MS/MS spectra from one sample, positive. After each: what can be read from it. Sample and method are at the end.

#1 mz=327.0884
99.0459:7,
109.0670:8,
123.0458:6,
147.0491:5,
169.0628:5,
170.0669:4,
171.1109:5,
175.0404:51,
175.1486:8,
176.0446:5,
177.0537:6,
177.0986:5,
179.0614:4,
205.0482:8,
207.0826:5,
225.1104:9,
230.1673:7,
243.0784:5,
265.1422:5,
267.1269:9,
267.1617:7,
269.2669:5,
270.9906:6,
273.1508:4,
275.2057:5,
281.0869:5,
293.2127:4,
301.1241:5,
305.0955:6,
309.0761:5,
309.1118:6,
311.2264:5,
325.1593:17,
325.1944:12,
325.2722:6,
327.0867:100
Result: Tentative composition C18H15O6+. This scan alone may not settle the call. Elutes at 2.6 min.

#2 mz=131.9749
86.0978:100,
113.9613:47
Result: Likely iron adduct ion: FeC2H6NO2+. Elutes at 3.5 min.

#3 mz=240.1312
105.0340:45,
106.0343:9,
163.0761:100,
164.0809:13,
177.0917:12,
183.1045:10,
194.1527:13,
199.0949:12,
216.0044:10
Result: Ion C13H19O4+, likely [M+H]+ of C13H18O4; structure open. Likely class: Benzene and substituted derivatives. The selected precursor is its M+1 isotope peak. Elutes at 4.1 min.

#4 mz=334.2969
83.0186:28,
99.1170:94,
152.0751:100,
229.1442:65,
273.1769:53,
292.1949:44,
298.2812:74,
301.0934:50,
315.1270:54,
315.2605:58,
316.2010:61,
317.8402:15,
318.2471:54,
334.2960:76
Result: Tentative composition C18H40NO4+. This scan alone may not settle the call. Some main peaks are unassigned, so the spectrum may be mixed. Elutes at 5.1 min.

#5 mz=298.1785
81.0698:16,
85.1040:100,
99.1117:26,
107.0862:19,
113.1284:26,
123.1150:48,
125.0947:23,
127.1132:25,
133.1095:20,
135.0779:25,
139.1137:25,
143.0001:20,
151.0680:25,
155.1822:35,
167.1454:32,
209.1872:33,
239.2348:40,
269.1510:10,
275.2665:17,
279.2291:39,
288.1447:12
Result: Fragments with one fitting formula: 107.0862 C8H11+, 81.0698 C6H9+. Elutes at 5.2 min.

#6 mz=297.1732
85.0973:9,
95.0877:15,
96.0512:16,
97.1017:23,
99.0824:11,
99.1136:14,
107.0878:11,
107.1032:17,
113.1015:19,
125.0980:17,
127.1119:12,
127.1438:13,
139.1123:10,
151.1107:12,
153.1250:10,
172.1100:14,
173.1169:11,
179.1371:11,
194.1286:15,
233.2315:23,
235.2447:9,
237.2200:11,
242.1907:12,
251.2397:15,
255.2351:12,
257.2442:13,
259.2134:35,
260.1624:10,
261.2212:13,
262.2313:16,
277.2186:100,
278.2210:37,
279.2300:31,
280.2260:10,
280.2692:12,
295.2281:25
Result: Fragments with one fitting formula: 139.1123 C9H15O+, 97.1017 C7H13+. Elutes at 5.3 min.

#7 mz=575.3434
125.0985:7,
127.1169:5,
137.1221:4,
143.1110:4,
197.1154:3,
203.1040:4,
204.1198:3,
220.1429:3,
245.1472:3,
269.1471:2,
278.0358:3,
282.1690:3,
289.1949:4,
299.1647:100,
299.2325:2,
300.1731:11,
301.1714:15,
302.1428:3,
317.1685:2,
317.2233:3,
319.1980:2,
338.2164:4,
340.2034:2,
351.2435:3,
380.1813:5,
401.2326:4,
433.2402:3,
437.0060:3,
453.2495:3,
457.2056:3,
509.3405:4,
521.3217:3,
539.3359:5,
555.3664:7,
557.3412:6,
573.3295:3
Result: Tentative composition C29H51O11+. This scan alone may not settle the call. Elutes at 5.3 min.
Fragment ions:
- 289.1949: C22H25+
- 299.1647: C19H23O3+

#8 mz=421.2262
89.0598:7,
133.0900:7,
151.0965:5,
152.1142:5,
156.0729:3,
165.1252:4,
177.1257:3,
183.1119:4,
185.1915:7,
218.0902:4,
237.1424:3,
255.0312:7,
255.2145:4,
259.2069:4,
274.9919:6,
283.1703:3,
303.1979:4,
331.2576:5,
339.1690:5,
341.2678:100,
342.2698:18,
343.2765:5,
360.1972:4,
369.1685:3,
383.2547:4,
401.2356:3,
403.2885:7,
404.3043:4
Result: Losses from the precursor: SO3 to 341.2678. Fragments with one fitting formula: 89.0598 C4H9O2+. Elutes at 5.9 min.

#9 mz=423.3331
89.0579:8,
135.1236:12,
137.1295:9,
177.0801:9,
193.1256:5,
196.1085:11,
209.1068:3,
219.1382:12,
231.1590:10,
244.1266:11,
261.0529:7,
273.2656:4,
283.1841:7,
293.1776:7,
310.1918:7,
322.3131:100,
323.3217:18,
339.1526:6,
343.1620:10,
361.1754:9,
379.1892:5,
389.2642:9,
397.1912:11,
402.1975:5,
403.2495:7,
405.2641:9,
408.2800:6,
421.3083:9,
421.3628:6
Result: Tentative composition C22H47O7+. This scan alone may not settle the call. Some main peaks are unassigned, so the spectrum may be mixed. Elutes at 6.0 min.

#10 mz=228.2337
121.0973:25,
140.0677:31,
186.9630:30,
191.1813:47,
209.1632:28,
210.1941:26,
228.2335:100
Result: Tentative composition C14H30NO+. This scan alone may not settle the call. Some main peaks are unassigned, so the spectrum may be mixed. Elutes at 6.5 min.

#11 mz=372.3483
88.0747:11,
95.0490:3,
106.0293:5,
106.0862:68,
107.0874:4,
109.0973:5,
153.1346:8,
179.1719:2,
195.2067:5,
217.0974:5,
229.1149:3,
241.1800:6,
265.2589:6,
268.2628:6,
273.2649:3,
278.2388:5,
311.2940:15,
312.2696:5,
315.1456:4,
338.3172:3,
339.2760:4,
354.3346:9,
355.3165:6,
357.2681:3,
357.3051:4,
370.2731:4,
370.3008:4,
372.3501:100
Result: Ion C22H46NO3+, likely [M+H]+ of C22H45NO3; structure open. Likely class: Fatty Acyls. Elutes at 7.4 min.
Candidates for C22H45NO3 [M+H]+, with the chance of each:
- N,N-bis(2-hydroxyethyl)octadecanamide, CCCCCCCCCCCCCCCCCC(=O)N(CCO)CCO: 37%
- none of these: 63%
Fragment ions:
- 88.0747: C4H10NO+
- 106.0862: C4H12NO2+
- 268.2628: C17H34NO+
- 311.2940: C20H39O2+
- 354.3346: C22H44NO2+
- 372.3501: C22H46NO3+ precursor

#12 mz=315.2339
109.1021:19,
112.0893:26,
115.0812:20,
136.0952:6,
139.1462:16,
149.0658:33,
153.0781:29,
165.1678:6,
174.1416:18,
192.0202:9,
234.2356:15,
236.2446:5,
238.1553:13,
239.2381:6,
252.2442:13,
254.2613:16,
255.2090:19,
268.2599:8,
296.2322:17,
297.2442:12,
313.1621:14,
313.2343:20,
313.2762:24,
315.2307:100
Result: Tentative composition C21H31O2+. This scan alone may not settle the call. Elutes at 7.6 min.

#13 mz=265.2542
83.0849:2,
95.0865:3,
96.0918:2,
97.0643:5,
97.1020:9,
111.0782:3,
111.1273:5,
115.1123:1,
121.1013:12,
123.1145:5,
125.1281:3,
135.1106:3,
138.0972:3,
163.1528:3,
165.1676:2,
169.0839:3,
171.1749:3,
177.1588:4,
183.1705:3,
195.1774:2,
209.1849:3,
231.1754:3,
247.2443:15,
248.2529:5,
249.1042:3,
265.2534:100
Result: Tentative composition C18H33O+. Elutes at 7.8 min.

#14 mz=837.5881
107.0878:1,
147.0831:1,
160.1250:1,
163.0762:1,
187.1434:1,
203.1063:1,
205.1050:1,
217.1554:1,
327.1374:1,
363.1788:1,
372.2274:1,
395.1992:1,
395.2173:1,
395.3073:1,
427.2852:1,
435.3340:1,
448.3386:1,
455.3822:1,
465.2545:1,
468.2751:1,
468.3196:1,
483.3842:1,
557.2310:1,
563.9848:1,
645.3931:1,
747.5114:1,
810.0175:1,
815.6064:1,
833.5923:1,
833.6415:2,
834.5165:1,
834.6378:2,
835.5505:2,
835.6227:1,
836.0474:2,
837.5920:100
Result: Tentative composition C42H86NaO14+. This ion alone may not settle the call. Elutes at 7.9 min.

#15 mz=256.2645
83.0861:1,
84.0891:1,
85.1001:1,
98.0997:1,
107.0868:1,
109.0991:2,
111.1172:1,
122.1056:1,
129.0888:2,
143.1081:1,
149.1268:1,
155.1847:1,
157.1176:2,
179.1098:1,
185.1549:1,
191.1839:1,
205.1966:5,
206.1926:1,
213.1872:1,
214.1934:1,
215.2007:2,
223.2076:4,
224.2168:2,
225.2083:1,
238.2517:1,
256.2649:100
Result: Tentative composition C16H34NO+. This scan alone may not settle the call. Elutes at 7.9 min.

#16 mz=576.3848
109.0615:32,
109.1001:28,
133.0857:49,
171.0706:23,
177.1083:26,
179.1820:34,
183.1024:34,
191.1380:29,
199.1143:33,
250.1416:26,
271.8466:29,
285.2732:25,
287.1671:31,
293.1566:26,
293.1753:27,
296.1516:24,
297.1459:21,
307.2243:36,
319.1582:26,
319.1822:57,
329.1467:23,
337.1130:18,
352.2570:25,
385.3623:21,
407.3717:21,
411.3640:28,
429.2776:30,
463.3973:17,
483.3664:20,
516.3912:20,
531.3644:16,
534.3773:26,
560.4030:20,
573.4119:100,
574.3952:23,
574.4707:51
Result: Losses from the precursor: C2H2O to 534.3773, CH3NO to 531.3644. Elutes at 8.6 min.

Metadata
Organism: Homo sapiens
Mass spectrometer: maXis
Preparation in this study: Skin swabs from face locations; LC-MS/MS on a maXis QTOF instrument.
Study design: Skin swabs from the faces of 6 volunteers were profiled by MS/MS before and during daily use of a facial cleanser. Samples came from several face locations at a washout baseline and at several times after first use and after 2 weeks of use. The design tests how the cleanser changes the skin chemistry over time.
This injection: time: day 1, 0 hours after first use; treatment: Colgate facial cleanser; material: facial skin swab
Data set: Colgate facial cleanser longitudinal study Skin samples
